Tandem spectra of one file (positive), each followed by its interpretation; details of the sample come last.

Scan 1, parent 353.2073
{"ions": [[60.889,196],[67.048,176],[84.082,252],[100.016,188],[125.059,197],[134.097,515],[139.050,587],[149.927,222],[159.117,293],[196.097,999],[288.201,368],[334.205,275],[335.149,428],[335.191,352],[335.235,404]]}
By mass alone: 159.117 C12H15+, 139.050 C6H7N2O2+, 134.097 C9H12N+. Candidate ion formulas, none certain: C18H29N2O5+ (score 0.12, explains 45%). Eluted at 3.3 min.

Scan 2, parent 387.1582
{"ions": [[60.045,23],[72.082,23],[81.070,39],[83.086,33],[84.081,22],[93.070,35],[95.086,51,"C7H11+"],[99.081,36],[105.070,24],[107.049,29],[107.086,30],[109.102,21],[121.101,24],[123.081,24],[126.091,56,"C7H12NO+"],[137.060,20],[138.091,28],[145.101,39],[180.102,999,"C10H14NO2+"],[181.106,48],[182.180,21],[211.148,23],[220.133,28],[221.136,32],[305.185,27],[351.232,31],[369.167,36],[369.243,48]]}
Ion formula probably C17H27N2O6S+. A better scan would help confirm this. Confidence 0.80. Eluted at 3.3 min.

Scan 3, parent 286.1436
{"ions": [[81.070,30],[93.071,59,"C7H9+ (loss of C10H11NO3)"],[95.086,40,"C7H11+ (loss of C10H9NO3)"],[105.071,26],[107.049,230,"C7H7O+ (loss of C10H13NO2)"],[109.101,48,"C8H13+ (loss of C9H7NO3)"],[119.086,28],[121.065,999,"C8H9O+ (loss of C9H11NO2)"],[121.101,26],[122.068,40],[133.064,28],[133.101,26],[138.091,358,"C8H12NO+ (loss of C9H8O2)"],[145.101,41,"C11H13+ (loss of C6H7NO3)"],[147.116,26],[149.990,29],[159.117,53,"C12H15+ (loss of C5H5NO3)"],[175.112,29],[183.117,47,"C14H15+ (loss of C3H5NO3)"],[185.133,26],[197.132,31],[213.164,30],[239.180,64],[241.195,48],[251.179,29],[267.176,30],[269.189,50],[286.141,118,"precursor"]]}
[M+H]+ of C17H19NO3; best candidate, uncertain: 3-(4-hydroxyphenyl)-N-[2-(4-hydroxyphenyl)ethyl]propanamide, O=C(CCc1ccc(O)cc1)NCCc1ccc(O)cc1. Confidence 0.69. Eluted at 3.3 min.
Candidates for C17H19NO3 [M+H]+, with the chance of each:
69% 3-(4-hydroxyphenyl)-N-[2-(4-hydroxyphenyl)ethyl]propanamide, O=C(CCc1ccc(O)cc1)NCCc1ccc(O)cc1
31% something else

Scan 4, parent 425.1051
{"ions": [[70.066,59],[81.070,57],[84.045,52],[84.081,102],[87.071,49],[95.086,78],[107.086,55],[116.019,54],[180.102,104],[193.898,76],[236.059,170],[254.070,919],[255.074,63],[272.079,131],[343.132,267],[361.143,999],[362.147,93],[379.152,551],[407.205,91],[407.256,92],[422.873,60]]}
By mass alone: 95.086 C7H11+, 84.081 C5H10N+, 84.045 C4H6NO+, 81.070 C6H9+, 70.066 C4H8N+. Eluted at 3.3 min.

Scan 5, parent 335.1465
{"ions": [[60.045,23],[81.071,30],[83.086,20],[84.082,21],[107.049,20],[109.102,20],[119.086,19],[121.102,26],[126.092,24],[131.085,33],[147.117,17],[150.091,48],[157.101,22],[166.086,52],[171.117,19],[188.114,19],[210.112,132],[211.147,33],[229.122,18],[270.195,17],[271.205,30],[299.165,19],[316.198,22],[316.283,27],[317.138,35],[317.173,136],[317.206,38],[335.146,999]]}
By mass alone: 171.117 C13H15+, 157.101 C12H13+, 150.091 C9H12NO+, 147.117 C11H15+, 131.085 C10H11+, 126.092 C7H12NO+, 121.102 C9H13+, 109.102 C8H13+, 107.049 C7H7O+. Eluted at 3.3 min.

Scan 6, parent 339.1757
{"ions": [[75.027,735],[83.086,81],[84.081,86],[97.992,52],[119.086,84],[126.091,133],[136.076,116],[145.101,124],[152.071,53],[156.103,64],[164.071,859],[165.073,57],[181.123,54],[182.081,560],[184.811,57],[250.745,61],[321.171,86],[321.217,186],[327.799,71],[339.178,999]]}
By mass alone: 152.071 C8H10NO2+, 145.101 C11H13+, 136.076 C8H10NO+, 126.091 C7H12NO+, 119.086 C9H11+, 84.081 C5H10N+, 83.086 C6H11+. Eluted at 3.3 min.

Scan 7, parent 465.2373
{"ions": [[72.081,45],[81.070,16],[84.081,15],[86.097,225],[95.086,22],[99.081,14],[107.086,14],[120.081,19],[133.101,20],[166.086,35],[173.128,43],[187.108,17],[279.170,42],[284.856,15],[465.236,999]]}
By mass alone: 173.128 C8H17N2O2+, 133.101 C10H13+, 120.081 C8H10N+, 107.086 C8H11+, 99.081 C6H11O+, 95.086 C7H11+, 86.097 C5H12N+, 84.081 C5H10N+, 81.070 C6H9+, 72.081 C4H10N+. Commonly read as 86.097 (leucine or isoleucine immonium), though other structures fit. Candidate ion formulas, none certain: C27H33N2O5+ (score 0.15, explains 95%). Eluted at 3.3 min.

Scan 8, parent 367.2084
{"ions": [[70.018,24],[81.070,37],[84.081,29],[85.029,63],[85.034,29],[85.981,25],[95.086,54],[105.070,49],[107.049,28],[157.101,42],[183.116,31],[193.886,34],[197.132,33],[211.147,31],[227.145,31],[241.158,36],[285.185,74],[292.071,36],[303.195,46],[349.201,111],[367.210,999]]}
By mass alone: 107.049 C7H7O+, 105.070 C8H9+, 95.086 C7H11+, 85.029 C4H5O2+, 84.081 C5H10N+, 81.070 C6H9+. Commonly read as 84.081 (lysine or pipecolate immonium), though other structures fit. Eluted at 3.3 min.

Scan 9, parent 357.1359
{"ions": [[81.071,107,"C6H9+"],[86.097,78],[95.086,101,"C7H11+"],[97.066,69,"C6H9O+"],[107.049,86,"C7H7O+"],[109.101,69,"C8H13+"],[121.065,67,"C8H9O+"],[121.102,228,"C9H13+"],[123.081,115,"C8H11O+"],[133.065,53,"C9H9O+"],[133.101,58,"C10H13+"],[139.111,52,"C9H15O+"],[147.081,373,"C10H11O+"],[147.117,69,"C11H15+"],[149.096,52,"C10H13O+"],[159.081,59,"C11H11O+ (loss of C6H14O5S)"],[167.107,83,"C10H15O2+ (loss of C7H10O4S)"],[171.117,112,"C13H15+ (loss of C4H10O6S)"],[173.096,116,"C12H13O+ (loss of C5H12O5S)"],[211.148,249,"C16H19+ (loss of CH6O6S)"],[213.163,88,"C16H21+ (loss of CH4O6S)"],[229.159,999,"C16H21O+ (loss of CH4O5S)"],[230.163,88],[231.174,64,"C16H23O+ (loss of CH2O5S)"],[257.153,146],[275.164,105,"C17H23O3+ (loss of H2O3S)"],[339.232,71],[357.134,318,"precursor"]]}
C17H25O6S+; most likely C17H24O6S as [M+H]+. No structure assigned. Confidence 0.71. Eluted at 3.3 min.

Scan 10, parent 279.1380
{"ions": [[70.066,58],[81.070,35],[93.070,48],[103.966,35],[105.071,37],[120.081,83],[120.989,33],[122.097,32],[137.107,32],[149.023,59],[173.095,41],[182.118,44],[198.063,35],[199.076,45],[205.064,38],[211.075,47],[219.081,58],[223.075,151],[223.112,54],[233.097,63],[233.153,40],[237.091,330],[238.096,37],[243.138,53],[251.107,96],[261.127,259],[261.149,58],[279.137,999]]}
Neutral losses: H2O to 261.127, C2H4 to 251.107, C3H6 to 237.091, C4H8 to 223.075. By mass alone: 122.097 C8H12N+, 120.081 C8H10N+, 105.071 C8H9+, 93.070 C7H9+, 81.070 C6H9+, 70.066 C4H8N+. Commonly read as 120.081 (phenylalanine immonium), 70.066 (proline immonium), though other structures fit. Eluted at 3.4 min.

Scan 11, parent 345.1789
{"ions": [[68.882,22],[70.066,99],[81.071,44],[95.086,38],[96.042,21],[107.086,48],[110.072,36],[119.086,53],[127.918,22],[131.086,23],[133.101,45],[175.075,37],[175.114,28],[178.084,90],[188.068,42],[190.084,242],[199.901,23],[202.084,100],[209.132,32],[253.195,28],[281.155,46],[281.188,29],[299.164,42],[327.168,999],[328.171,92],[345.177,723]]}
By mass alone: 119.086 C9H11+, 70.066 C4H8N+. Candidate ion formulas, none certain: C17H26N2NaO4+ (score 0.13, explains 67%). Eluted at 3.4 min.

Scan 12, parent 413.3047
{"ions": [[67.055,122,"C5H7+"],[81.071,250,"C6H9+"],[95.086,169,"C7H11+"],[107.086,149,"C8H11+"],[109.102,373,"C8H13+"],[119.086,116,"C9H11+"],[121.101,121,"C9H13+"],[122.097,112],[143.085,112,"C11H11+"],[145.101,167,"C11H13+"],[157.101,208,"C12H13+"],[159.117,172,"C12H15+"],[171.117,134,"C13H15+"],[182.118,552],[183.117,116,"C14H15+"],[195.117,124,"C15H15+"],[197.132,114,"C15H17+"],[209.132,155,"C16H17+"],[223.148,125,"C17H19+ (loss of C10H22O3)"],[247.180,132],[251.179,263,"C19H23+ (loss of C8H18O3)"],[269.189,146,"C19H25O+ (loss of C8H16O2)"],[288.123,227],[307.202,293],[377.284,426,"C27H37O+ (loss of 2 H2O)"],[395.294,775,"C27H39O2+ (loss of H2O)"],[396.298,122],[413.305,999,"precursor"]]}
C27H41O3+; most likely C27H44O5 as [M+H-2H2O]+. No structure assigned. Likely class: Steroids and steroid derivatives. Confidence 0.75. Eluted at 3.4 min.

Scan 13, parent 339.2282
{"ions": [[55.055,44,"C4H7+"],[81.070,14,"C6H9+"],[83.050,17,"C5H7O+"],[83.086,24,"C6H11+"],[101.060,30,"C5H9O2+"],[105.071,13,"C8H9+"],[126.092,63,"C7H12NO+"],[133.065,17,"C9H9O+"],[139.123,117,"C8H15N2+"],[145.065,29,"C10H9O+ (loss of C8H22N2O3)"],[149.060,12,"C9H9O2+ (loss of C9H22N2O2)"],[157.101,14,"C12H13+ (loss of C6H18N2O4)"],[162.067,16,"C10H10O2+•"],[164.071,35,"C9H10NO2+ (loss of C9H21NO2)"],[171.117,15,"C13H15+ (loss of C5H16N2O4)"],[182.081,26,"C9H12NO3+ (loss of C9H19NO)"],[186.104,11],[199.112,28],[213.127,27,"C15H17O+ (loss of C3H14N2O3)"],[223.111,16],[239.175,149,"C13H23N2O2+ (loss of C5H8O2)"],[241.122,88],[259.133,79],[260.139,17],[277.143,20],[293.120,13],[321.116,18],[339.228,999,"precursor"]]}
C18H31N2O4+; most likely C18H30N2O4 as [M+H]+. No structure assigned. A better scan would help confirm this. Confidence 0.71. Eluted at 3.5 min.

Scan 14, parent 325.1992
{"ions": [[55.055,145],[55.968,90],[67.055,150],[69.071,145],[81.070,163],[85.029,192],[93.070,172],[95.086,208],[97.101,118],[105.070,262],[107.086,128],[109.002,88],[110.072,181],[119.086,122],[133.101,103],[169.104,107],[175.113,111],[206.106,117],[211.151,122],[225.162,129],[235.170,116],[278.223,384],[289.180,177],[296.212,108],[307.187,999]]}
Neutral losses: 2 H2O to 289.180. By mass alone: 133.101 C10H13+, 119.086 C9H11+, 110.072 C5H8N3+, 107.086 C8H11+, 105.070 C8H9+, 97.101 C7H13+, 95.086 C7H11+, 93.070 C7H9+, 85.029 C4H5O2+, 81.070 C6H9+. Commonly read as 110.072 (histidine immonium), though other structures fit. Eluted at 3.5 min.

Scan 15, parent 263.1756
{"ions": [[55.055,80,"C4H7+"],[56.966,26],[70.066,52,"C4H8N+ (loss of C11H15NO2)"],[81.070,21],[83.086,167,"C6H11+ (loss of C9H12N2O2)"],[93.070,20],[95.086,23],[96.081,999,"C6H10N+ (loss of C9H13NO2)"],[97.085,23],[119.086,30],[120.081,23],[126.092,254,"C7H12NO+ (loss of C8H11NO)"],[133.101,25],[138.091,848,"C8H12NO+ (loss of C7H11NO)"],[139.095,47],[147.117,24],[171.117,25],[175.113,20],[199.148,26],[203.107,107,"C13H15O2+ (loss of C2H8N2)"],[217.122,37],[217.158,24],[221.165,245,"C13H21N2O+ (loss of C2H2O)"],[245.116,62],[245.154,24],[263.176,321,"precursor"]]}
Ion formula probably C15H23N2O2+. Confidence 0.58. Eluted at 3.5 min.

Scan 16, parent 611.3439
{"ions": [[55.055,33],[70.066,77,"C4H8N+"],[83.086,49,"C6H11+"],[86.097,68,"C5H12N+"],[98.061,65,"C5H8NO+"],[108.081,35],[113.000,44],[120.081,110,"C8H10N+"],[124.076,114,"C7H10NO+"],[126.092,93,"C7H12NO+"],[142.086,54,"C7H12NO2+"],[145.904,34],[147.833,36],[166.087,206,"C9H12NO2+"],[180.102,164,"C10H14NO2+"],[201.943,32],[345.181,999,"C19H25N2O4+"],[346.186,51],[360.070,44],[431.094,33],[432.779,34],[441.033,34],[470.265,382,"C26H36N3O5+ (loss of C7H11NO2)"],[471.267,71],[484.071,39],[486.261,181,"C26H36N3O6+ (loss of C7H11NO)"],[611.345,312,"precursor"]]}
C33H47N4O7+; most likely C33H46N4O7 as [M+H]+. No structure assigned. Confidence 0.86. Eluted at 3.5 min.
Candidates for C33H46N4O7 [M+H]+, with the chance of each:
9% CCC1C(C=C2NC(Cc3[nH]c(CC4NC(=O)C(C(C)O)=C4C)c(C)c3CCC(=O)O)=C(CCC(=O)O)C2C)NC(=O)C1C
7% CCC1C(CC2=NC(Cc3[nH]c(CC4NC(=O)C(CCO)=C4C)c(C)c3CCC(=O)O)C(CCC(=O)O)=C2C)NC(=O)C1C (in silico)
4% CCC1=C(C)C(Cc2[nH]c(Cc3[nH]c(CC4NC(=O)C(C)C4CCO)c(C)c3CCC(=O)O)c(CCC(=O)O)c2C)NC1=O (in silico)
80% something else

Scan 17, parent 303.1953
{"ions": [[81.071,101,"C6H9+"],[93.070,123,"C7H9+"],[95.086,221,"C7H11+"],[105.070,198,"C8H9+ (loss of C11H18O3)"],[107.086,124,"C8H11+ (loss of C11H16O3)"],[111.081,119,"C7H11O+ (loss of C12H16O2)"],[119.086,258,"C9H11+ (loss of C10H16O3)"],[121.101,96,"C9H13+ (loss of C10H14O3)"],[124.076,112],[125.096,135,"C8H13O+ (loss of C11H14O2)"],[131.086,95,"C10H11+ (loss of C9H16O3)"],[133.101,254,"C10H13+ (loss of C9H14O3)"],[139.075,109,"C8H11O2+ (loss of C11H16O)"],[145.102,194,"C11H13+ (loss of C8H14O3)"],[147.117,429,"C11H15+ (loss of C8H12O3)"],[148.076,155],[149.079,106],[157.101,108,"C12H13+ (loss of C7H14O3)"],[159.117,101,"C12H15+ (loss of C7H12O3)"],[180.102,662],[213.164,199,"C16H21+ (loss of C3H6O3)"],[227.180,429,"C17H23+ (loss of C2H4O3)"],[228.187,297,"C17H24+•"],[229.195,147,"C17H25+ (loss of C2H2O3)"],[239.180,192,"C18H23+ (loss of CH2O2 + H2O)"],[257.190,194,"C18H25O+ (loss of CH2O2)"],[285.184,244,"C19H25O2+ (loss of H2O)"],[303.196,999,"precursor"]]}
Composition C19H27O3+; not identified further. Confidence 1.00. Eluted at 3.5 min.

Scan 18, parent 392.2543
{"ions": [[55.055,42,"C4H7+"],[74.873,31],[86.097,490,"C5H12N+"],[107.085,45,"C8H11+"],[119.086,43,"C9H11+"],[120.081,999,"C8H10N+"],[147.848,35],[149.024,80,"C8H5O3+"],[151.075,35],[155.084,37],[233.165,552,"C14H21N2O+ (loss of C7H13NO3)"],[239.143,41],[245.187,63],[261.160,159,"C15H21N2O2+ (loss of C6H13NO2)"],[262.163,46],[295.145,48],[373.198,94],[374.202,55]]}
[M+H]+ of C21H33N3O4; a weak lead is Phe-Leu-Ile, CCC(C)C(NC(=O)C(CC(C)C)NC(=O)C(N)Cc1ccccc1)C(=O)O or something close to it. Likely class: Polypeptides. Confidence 0.52. Eluted at 3.5 min.

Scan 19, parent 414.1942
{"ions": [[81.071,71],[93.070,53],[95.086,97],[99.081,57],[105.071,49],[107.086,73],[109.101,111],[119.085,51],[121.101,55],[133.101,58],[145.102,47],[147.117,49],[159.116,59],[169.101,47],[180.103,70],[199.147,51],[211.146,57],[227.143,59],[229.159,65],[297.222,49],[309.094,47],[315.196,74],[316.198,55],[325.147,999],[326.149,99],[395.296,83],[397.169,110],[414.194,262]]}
Neutral losses: NH3 to 397.169. By mass alone: 159.116 C12H15+, 133.101 C10H13+, 121.101 C9H13+, 119.085 C9H11+, 109.101 C8H13+, 107.086 C8H11+, 99.081 C6H11O+, 95.086 C7H11+, 93.070 C7H9+, 81.071 C6H9+. Eluted at 3.5 min.

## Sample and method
Source: Rattus norvegicus
Mass spectrometer: Q Exactive
Study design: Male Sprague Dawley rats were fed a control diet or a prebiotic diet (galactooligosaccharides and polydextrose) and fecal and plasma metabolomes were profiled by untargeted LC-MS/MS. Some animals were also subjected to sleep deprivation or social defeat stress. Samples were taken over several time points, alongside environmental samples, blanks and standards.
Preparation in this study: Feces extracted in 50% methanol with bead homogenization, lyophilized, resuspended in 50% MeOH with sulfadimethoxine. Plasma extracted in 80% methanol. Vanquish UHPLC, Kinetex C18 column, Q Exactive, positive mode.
Time: time point 2
Latitude and longitude as deposited: 42.06 N, 87.67 W
Strain: Sprague Dawley
Material: feces
Extract: methanol-water methanol-water (1:1)
Method: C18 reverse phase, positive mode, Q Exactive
Treatment: prebiotic diet (GOS and polydextrose)
Dataset: ONR Primary - Stool and Plasma
Tags: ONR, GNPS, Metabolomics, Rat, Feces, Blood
